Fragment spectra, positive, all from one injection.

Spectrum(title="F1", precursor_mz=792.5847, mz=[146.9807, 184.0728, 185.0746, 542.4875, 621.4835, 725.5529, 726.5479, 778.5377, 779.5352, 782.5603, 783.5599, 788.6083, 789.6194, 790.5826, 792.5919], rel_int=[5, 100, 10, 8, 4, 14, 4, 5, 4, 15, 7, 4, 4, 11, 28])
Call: Tentative composition C46H83NO7P+. This scan alone may not settle the call. Retention 15.9 min.

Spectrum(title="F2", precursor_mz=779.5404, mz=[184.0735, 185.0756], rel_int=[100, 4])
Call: Likely the lipid PC 36:6 (C44H76NO8P, [M+H]+). The selected precursor is its M+1 isotope peak. Retention 16.2 min.

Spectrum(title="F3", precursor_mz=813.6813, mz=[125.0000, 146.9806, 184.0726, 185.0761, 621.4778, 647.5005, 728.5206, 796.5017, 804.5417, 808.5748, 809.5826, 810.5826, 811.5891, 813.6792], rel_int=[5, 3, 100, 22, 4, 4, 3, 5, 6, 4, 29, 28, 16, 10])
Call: C47H94N2O6P+; most likely C47H93N2O6P as [M+H]+. No structure assigned. Retention 16.2 min.

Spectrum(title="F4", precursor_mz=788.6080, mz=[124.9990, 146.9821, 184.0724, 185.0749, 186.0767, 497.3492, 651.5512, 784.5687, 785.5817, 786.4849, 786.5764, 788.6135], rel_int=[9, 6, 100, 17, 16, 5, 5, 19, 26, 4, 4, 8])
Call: C44H87NO8P+; most likely C44H86NO8P as [M+H]+. No structure assigned. Class: Glycerophospholipids. Retention 16.2 min.

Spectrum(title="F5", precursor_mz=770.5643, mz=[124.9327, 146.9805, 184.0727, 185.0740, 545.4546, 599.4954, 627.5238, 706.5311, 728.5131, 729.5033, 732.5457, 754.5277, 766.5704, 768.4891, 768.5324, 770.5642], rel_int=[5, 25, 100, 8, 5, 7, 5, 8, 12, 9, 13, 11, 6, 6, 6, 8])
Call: C43H81NO8P+; most likely C43H80NO8P as [M+H]+. No structure assigned. Class: Glycerophospholipids. This scan alone may not settle the call. Retention 16.2 min.
Assigned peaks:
770.5642 = C43H81NO8P+ precursor
706.5311 = C38H77NO8P+ loss of C5H4
545.4546 = C35H61O4+

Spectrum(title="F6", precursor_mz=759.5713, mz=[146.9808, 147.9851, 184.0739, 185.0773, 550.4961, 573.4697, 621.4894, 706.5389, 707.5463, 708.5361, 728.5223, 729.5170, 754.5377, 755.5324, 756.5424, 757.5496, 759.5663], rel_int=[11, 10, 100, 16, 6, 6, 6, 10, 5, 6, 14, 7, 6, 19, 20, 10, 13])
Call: Likely the lipid PC 34:2 (C42H80NO8P, [M+H]+). The selected precursor is its M+1 isotope peak. Retention 16.3 min.

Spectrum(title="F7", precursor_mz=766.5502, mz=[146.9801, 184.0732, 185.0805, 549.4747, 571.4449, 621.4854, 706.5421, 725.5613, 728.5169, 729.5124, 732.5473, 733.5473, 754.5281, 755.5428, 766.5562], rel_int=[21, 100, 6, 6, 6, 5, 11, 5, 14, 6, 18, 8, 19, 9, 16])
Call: Tentatively the lipid PC 32:0;O2 (C40H80NO10P, [M+H]+). Retention 16.4 min.
Assigned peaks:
766.5562 = C40H81NO10P+ precursor
621.4854 = C34H70O7P+
571.4449 = C33H64O5P+

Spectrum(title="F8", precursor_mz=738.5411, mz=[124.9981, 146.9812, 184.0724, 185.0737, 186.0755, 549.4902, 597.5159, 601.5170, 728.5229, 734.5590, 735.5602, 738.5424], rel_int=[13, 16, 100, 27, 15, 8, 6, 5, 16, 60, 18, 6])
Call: Tentative composition C42H77NO7P+. Retention 16.5 min.

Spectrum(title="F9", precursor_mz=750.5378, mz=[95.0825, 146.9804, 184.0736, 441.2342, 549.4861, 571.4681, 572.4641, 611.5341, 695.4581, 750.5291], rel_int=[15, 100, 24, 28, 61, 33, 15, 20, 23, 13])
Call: Tentative composition C43H77NO7P+. This scan alone may not settle the call. Retention 16.7 min.

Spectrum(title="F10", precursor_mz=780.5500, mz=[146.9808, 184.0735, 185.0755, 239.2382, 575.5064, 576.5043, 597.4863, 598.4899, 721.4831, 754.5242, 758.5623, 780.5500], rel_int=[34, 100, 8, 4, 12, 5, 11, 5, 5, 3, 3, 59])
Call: Tentative composition C42H80NNaO8P+. Class: Glycerophospholipids. Retention 16.7 min.
Assigned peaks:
780.5500 = C42H80NNaO8P+ precursor
146.9808 = C2H5NaO4P+

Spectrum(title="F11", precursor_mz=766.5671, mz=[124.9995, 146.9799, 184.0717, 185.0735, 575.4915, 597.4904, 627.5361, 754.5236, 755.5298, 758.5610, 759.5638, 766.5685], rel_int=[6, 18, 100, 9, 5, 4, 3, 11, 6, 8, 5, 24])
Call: Tentative composition C44H81NO7P+. Class: Glycerophospholipids. Retention 16.8 min.

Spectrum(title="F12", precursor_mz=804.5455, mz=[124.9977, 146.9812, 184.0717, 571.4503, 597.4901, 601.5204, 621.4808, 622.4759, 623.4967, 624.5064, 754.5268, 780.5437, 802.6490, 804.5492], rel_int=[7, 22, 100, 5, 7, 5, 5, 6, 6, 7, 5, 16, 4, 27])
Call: Likely the lipid PC 38:7 (C46H78NO8P, [M+H]+). Retention 17.0 min.
Assigned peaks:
804.5492 = C46H79NO8P+ precursor
601.5204 = C39H69O4+
597.4901 = C39H65O4+

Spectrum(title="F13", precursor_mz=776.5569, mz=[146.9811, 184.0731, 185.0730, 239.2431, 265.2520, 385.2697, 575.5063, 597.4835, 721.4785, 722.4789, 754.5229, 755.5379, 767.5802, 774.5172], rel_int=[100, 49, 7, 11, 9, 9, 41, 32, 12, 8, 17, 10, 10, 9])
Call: The ion is C45H79NO7P+. This scan alone may not settle the call. Retention 17.0 min.

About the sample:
Sample origin: Homo sapiens
Instrument: maXis
Clinical group: cystic fibrosis
Material: lung tissue
Extract: ethyl acetate:methanol:water 2:2:1
Data set: Cystic Fibrosis Human lung tissue
Keywords: cystic fibrosis, human tissue, lung
